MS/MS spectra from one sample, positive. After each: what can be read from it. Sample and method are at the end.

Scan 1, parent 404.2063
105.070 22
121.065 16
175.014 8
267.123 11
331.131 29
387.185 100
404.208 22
Ion formula probably C22H30NO6+. Observed at 0.6 min.

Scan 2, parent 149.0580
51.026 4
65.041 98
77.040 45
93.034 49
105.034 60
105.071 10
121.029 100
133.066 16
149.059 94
By mass alone: 93.034 C6H5O+. Formula: undetermined. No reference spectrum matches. Observed at 0.7 min.

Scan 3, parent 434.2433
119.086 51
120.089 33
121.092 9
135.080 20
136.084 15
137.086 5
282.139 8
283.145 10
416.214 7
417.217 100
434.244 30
Ion formula probably C26H32N3O3+. This scan alone may not settle the call. Observed at 0.7 min.
Assigned peaks: m/z 434.244 C26H32N3O3+ precursor; m/z 417.217 C26H29N2O3+; m/z 283.145 C17H19N2O2+; m/z 135.080 C9H11O+; m/z 119.086 C9H11+

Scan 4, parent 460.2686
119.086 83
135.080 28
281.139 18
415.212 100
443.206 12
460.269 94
Ion formula probably C26H38NO6+. Observed at 0.7 min.
Assigned peaks: m/z 460.269 C26H38NO6+ precursor; m/z 415.212 C24H31O6+; m/z 281.139 C15H21O5+; m/z 135.080 C9H11O+; m/z 119.086 C9H11+

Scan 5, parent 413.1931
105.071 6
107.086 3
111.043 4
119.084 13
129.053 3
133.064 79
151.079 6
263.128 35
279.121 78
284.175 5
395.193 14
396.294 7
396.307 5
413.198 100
C24H29O6+; most likely C24H28O6 as [M+H]+. No structure assigned. Observed at 0.8 min.
Assigned peaks: m/z 413.198 C24H29O6+ precursor; m/z 279.121 C15H19O5+; m/z 263.128 C15H19O4+; m/z 133.064 C9H9O+; m/z 111.043 C6H7O2+; m/z 107.086 C8H11+

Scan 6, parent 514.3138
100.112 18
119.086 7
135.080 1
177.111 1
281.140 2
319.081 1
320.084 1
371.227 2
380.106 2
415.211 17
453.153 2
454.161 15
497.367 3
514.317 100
By mass alone: 119.086 C9H11+, 100.112 C6H14N+. Formula: undetermined. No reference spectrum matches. Observed at 0.8 min.

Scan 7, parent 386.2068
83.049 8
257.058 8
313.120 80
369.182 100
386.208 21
Ion formula probably C19H33NO5P+. Observed at 0.8 min.
Assigned peaks: m/z 386.208 C19H33NO5P+ precursor; m/z 369.182 C19H30O5P+; m/z 313.120 C15H22O5P+; m/z 257.058 C11H14O5P+; m/z 83.049 C5H7O+

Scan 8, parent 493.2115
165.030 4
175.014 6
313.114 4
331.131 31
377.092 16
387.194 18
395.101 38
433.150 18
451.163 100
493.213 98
Ion formula probably C22H39O8P2+. This ion alone may not settle the call. Observed at 0.8 min.
Assigned peaks: m/z 493.213 C22H39O8P2+ precursor; m/z 451.163 C19H33O8P2+; m/z 395.101 C15H25O8P2+; m/z 377.092 C15H23O7P2+

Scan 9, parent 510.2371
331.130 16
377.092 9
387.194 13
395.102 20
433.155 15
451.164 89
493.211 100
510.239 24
C22H42NO8P2+; most likely C22H38O8P2 as [M+NH4]+. No structure assigned. This scan alone may not settle the call. Observed at 0.8 min.
Assigned peaks: m/z 510.239 C22H42NO8P2+ precursor; m/z 493.211 C22H39O8P2+; m/z 451.164 C19H33O8P2+; m/z 433.155 C19H31O7P2+; m/z 395.102 C15H25O8P2+

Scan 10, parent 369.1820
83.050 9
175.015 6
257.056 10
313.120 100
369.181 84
Ion formula probably C21H25N2O4+. Observed at 0.8 min.

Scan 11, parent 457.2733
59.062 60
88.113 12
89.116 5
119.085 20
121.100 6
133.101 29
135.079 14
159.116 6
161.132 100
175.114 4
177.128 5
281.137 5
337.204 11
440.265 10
By mass alone: 161.132 C12H17+, 159.116 C12H15+, 133.101 C10H13+, 119.085 C9H11+, 88.113 C5H14N+. Formula: undetermined. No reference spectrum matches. Observed at 0.9 min.

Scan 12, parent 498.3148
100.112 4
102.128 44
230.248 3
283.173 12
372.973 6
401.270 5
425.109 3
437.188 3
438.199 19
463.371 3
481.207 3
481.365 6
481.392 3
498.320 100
By mass alone: 102.128 C6H16N+, 100.112 C6H14N+. Formula: undetermined. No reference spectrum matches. Observed at 0.9 min.

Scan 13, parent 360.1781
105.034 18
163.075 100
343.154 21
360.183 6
[M+NH4]+ of C20H22O5; a weak lead is Di(propylene glycol) dibenzoate, CC(COCC(C)OC(=O)c1ccccc1)OC(=O)c1ccccc1 or something close to it. Observed at 0.9 min.
Candidates for C20H22O5 [M+NH4]+, with the chance of each: Di(propylene glycol) dibenzoate, CC(COCC(C)OC(=O)c1ccccc1)OC(=O)c1ccccc1 0.40; 3-(3-benzoyloxypropoxy)propyl benzoate, O=C(OCCCOCCCOC(=O)c1ccccc1)c1ccccc1 0.08; 2-(2-benzoyloxypropoxy)propyl benzoate, CC(COC(=O)c1ccccc1)OCC(C)OC(=O)c1ccccc1 0.04; 2-(1-benzoyloxypropan-2-yloxy)propyl benzoate, CC(COC(=O)c1ccccc1)OC(C)COC(=O)c1ccccc1 0.03; something else 0.45
Assigned peaks: m/z 360.183 C20H26NO5+ precursor; m/z 343.154 C20H23O5+; m/z 163.075 C10H11O2+; m/z 105.034 C7H5O+

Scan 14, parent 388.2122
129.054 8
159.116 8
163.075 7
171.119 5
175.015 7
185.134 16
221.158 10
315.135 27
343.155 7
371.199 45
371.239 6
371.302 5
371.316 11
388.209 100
Ion formula probably C22H30NO5+. The call may need more than this one scan. Observed at 0.9 min.

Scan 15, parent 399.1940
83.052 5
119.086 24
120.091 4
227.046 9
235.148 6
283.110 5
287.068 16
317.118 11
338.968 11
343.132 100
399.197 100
Mass differences fit C4H8 to 343.132. By mass alone: 119.086 C9H11+. Formula: undetermined. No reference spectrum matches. Observed at 0.9 min.

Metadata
Source: Mus musculus
Run details: time: 16 weeks of age; material: sciatic nerve; strain: C57BL/6; treatment: high-fat diet plus streptozotocin
Dataset: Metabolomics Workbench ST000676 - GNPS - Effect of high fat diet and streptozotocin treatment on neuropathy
